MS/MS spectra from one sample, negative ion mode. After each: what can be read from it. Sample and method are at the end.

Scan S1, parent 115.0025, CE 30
dominant (above 50% of base peak): 71.0126 [C3H3O2- (CO2 lost)]
intermediate (10-50%): 115.0026 [C4H3O4- (precursor)]
minor (below 10%): 105.4215, 82.4793
Annotation: Likely Malic acid, O=C(O)CC(O)C(=O)O (C4H6O5, [M-H-H2O]-). This ion alone may not settle the call. (p = 0.72). RT 520 s.

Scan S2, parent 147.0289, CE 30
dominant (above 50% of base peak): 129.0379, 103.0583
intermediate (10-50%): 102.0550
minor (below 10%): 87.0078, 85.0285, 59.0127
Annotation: Ion formula C5H7O5-; adduct and structure open. Much of the strong signal is not assigned to this ion. The spectrum may be mixed. RT 521 s.

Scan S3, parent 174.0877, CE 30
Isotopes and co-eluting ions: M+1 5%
dominant (above 50% of base peak): 131.0815 [C5H11N2O2- (HNCO lost)]
minor (below 10%): 114.0185
Annotation: Likely Citrulline, NC(=O)NCCCC(N)C(=O)O (C6H13N3O3, [M-H]-). (p = 0.78). RT 521 s.
Possible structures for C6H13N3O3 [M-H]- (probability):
78% Citrulline, NC(=O)NCCCC(N)C(=O)O
22% other

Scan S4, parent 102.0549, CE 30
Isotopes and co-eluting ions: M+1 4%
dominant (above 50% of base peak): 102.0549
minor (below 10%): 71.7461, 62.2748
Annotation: Ion formula probably C4H8NO2-. Possibly formed in the source. RT 522 s.

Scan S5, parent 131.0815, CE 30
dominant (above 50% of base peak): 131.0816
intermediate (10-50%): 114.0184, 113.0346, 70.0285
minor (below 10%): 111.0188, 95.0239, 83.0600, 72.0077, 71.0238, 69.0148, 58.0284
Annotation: Ion formula C5H11N2O2-; adduct and structure open. The spectrum may be mixed. RT 522 s.

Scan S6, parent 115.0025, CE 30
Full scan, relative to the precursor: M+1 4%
dominant (above 50% of base peak): 71.0125 [C3H3O2- (CO2 lost)]
minor (below 10%): 115.0024 [C4H3O4- (precursor)]
Annotation: Likely Malic acid, O=C(O)CC(O)C(=O)O (C4H6O5, [M-H-H2O]-). This ion alone may not settle the call. (p = 0.70). RT 523 s.

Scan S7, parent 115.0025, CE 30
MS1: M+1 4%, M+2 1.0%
dominant (above 50% of base peak): 71.0126 [C3H3O2- (CO2 lost)]
minor (below 10%): 115.0027 [C4H3O4- (precursor)], 111.3874
Annotation: Ion C4H3O4-, likely [M-H]- of C4H4O4; structure open. A better scan would help confirm this. (p = 0.82). RT 527 s.
Possible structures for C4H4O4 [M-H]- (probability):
33% Fumaric acid, O=C(O)C=CC(=O)O
4% 2-oxooxetane-3-carboxylic acid, O=C(O)C1COC1=O
3% 3-hydroxy-4-oxobut-2-enoic acid, O=CC(O)=CC(=O)O
60% other

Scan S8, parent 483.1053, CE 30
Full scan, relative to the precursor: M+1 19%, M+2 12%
dominant (above 50% of base peak): 306.0768
intermediate (10-50%): 272.0891, 254.0782, 210.0882, 179.0453 [C8H7N2O3-], 160.0065 [C5H6NO3S-], 143.0453 [C5H7N2O3-], 128.0343 [C5H6NO3-]
minor (below 10%): 288.0658, 242.0781, 197.0563, 185.0563, 177.0330, 167.0452, 166.0976, 153.0661, 146.0450, 145.0610, 99.0554 [C4H7N2O-], 86.0236, 74.0235 [C2H4NO2-]
Annotation: Ion formula probably C16H27N4O7S3-. (p = 0.57). RT 528 s.
Possible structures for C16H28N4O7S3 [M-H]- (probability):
49% Sulforaphane-glutathione, C[S+]([O-])CCCCN=C(S)SCC(NC(=O)CCC(N)C(=O)O)C(=O)NCC(=O)O
51% other

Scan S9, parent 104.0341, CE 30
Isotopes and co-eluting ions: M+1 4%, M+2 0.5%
dominant (above 50% of base peak): 74.0235 [C2H4NO2- (CH2O lost)], 72.0078 [C2H2NO2- (CH4O lost)]
intermediate (10-50%): 104.0342 [C3H6NO3- (precursor)]
Annotation: Ion C3H6NO3-, likely [M-H]- of C3H7NO3; structure open. A better scan would help confirm this. (p = 0.77). RT 529 s.
Possible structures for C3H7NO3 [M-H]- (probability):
13% SERINE, NC(CO)C(=O)O
3% 2,3-dihydroxypropanamide, NC(=O)C(O)CO
84% other

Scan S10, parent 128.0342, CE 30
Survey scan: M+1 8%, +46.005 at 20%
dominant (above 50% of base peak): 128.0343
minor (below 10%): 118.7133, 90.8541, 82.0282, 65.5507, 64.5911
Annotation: Ion formula C5H6NO3-; adduct and structure open. A better scan would help confirm this. RT 530 s.

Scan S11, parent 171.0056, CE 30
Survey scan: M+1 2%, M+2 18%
dominant (above 50% of base peak): 78.9578 [O3P- (C3H8O3 lost)]
intermediate (10-50%): 171.0056 [C3H8O6P- (precursor)]
minor (below 10%): 96.9685 [H2O4P- (C3H6O2 lost)]
Annotation: Tentatively Glycerol 3-phosphate, O=P(O)(O)OCC(O)CO (C3H9O6P, [M-H]-). (p = 0.53). RT 530 s.
Possible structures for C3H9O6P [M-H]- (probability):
53% Glycerol 3-phosphate, O=P(O)(O)OCC(O)CO
23% Glycerol 2-phosphate, O=P(O)(O)OC(CO)CO
24% other

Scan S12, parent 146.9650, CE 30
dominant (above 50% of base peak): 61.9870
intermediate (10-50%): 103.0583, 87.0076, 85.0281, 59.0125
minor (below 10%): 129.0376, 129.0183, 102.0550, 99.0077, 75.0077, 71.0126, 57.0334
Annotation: Unassigned. The spectrum may be mixed. RT 530 s.

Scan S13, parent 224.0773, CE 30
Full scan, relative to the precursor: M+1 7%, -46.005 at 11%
dominant (above 50% of base peak): 137.0347, 98.0236 [C4H4NO2- (C3H10O5 lost)]
intermediate (10-50%): 119.0340 [C4H7O4- (C3H7NO3 lost)], 112.0392 [C5H6NO2- (C2H8O5 lost)], 101.0232 [C4H5O3- (C3H9NO4 lost)], 100.0392 [C4H6NO2- (C3H8O5 lost)], 89.0234 [C3H5O3- (C4H9NO4 lost)], 59.0125 [C2H3O2- (C5H11NO5 lost)]
minor (below 10%): 163.0395, 99.0314, 94.0288, 72.0441, 71.0127 [C3H3O2- (C4H11NO5 lost)]
Annotation: Ion formula C7H14NO7-; adduct and structure open. (p = 1.00). RT 531 s.

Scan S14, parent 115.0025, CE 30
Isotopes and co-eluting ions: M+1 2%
dominant (above 50% of base peak): 71.0126 [C3H3O2- (CO2 lost)]
minor (below 10%): 115.0032 [C4H3O4- (precursor)], 80.1414, 75.5511, 60.7793
Annotation: Ion C4H3O4-, likely [M-H]- of C4H4O4; structure open. A better scan would help confirm this. (p = 0.75). RT 531 s.
Possible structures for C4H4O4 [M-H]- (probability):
29% Fumaric acid, O=C(O)C=CC(=O)O
3% 3-hydroxy-4-oxobut-2-enoic acid, O=CC(O)=CC(=O)O
68% other

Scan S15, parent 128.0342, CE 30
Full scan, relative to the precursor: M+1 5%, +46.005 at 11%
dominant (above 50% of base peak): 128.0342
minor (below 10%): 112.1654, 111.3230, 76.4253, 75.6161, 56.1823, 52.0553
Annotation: Ion formula probably C5H6NO3-. This ion alone may not settle the call. RT 533 s.

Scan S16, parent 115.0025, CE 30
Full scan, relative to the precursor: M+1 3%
dominant (above 50% of base peak): 71.0125 [C3H3O2- (CO2 lost)]
intermediate (10-50%): 115.0025 [C4H3O4- (precursor)]
minor (below 10%): 65.6123
Annotation: Ion C4H3O4-, likely [M-H]- of C4H4O4; structure open. A better scan would help confirm this. (p = 0.82). RT 535 s.
Possible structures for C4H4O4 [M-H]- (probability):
33% Fumaric acid, O=C(O)C=CC(=O)O
3% 3-hydroxy-4-oxobut-2-enoic acid, O=CC(O)=CC(=O)O
64% other

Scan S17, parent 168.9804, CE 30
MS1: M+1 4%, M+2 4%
dominant (above 50% of base peak): 168.9805 [C3H5O6S- (precursor)], 150.9697 [C3H3O5S- (H2O lost)]
intermediate (10-50%): 71.0126 [C3H3O2- (H2O4S lost)]
minor (below 10%): 87.0075, 80.9640 [HO3S- (C3H4O3 lost)]
Annotation: Likely 3-sulfolactic acid, O=C(O)C(O)CS(=O)(=O)O (C3H6O6S, [M-H]-). (p = 0.77). RT 536 s.
Possible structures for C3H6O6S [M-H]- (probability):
77% 3-sulfolactic acid, O=C(O)C(O)CS(=O)(=O)O
23% other

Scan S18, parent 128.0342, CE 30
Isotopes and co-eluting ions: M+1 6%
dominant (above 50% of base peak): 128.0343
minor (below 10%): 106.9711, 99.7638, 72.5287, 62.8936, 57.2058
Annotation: Ion formula C5H6NO3-; adduct and structure open. A better scan would help confirm this. RT 537 s.

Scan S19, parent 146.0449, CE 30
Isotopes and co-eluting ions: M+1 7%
dominant (above 50% of base peak): 102.0548 [C4H8NO2- (CO2 lost)]
intermediate (10-50%): 146.0451 [C5H8NO4- (precursor)], 128.0345 [C5H6NO3- (H2O lost)]
minor (below 10%): 133.4871, 96.3256, 61.3475, 58.5268, 50.1461
Annotation: Ion formula C5H8NO4-; adduct and structure open. (p = 1.00). RT 537 s.

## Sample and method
Sample origin: Arabidopsis thaliana
Mass spectrometer: Thermo Q Exactive HF hybrid Orbitrap
Preparation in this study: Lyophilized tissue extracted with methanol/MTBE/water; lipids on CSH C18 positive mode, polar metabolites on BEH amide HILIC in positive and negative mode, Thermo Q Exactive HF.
Method: HILIC amide, negative mode
Material: plant tissue
Dataset: Arabidopsis Nit1 knockout metabolomics
Repository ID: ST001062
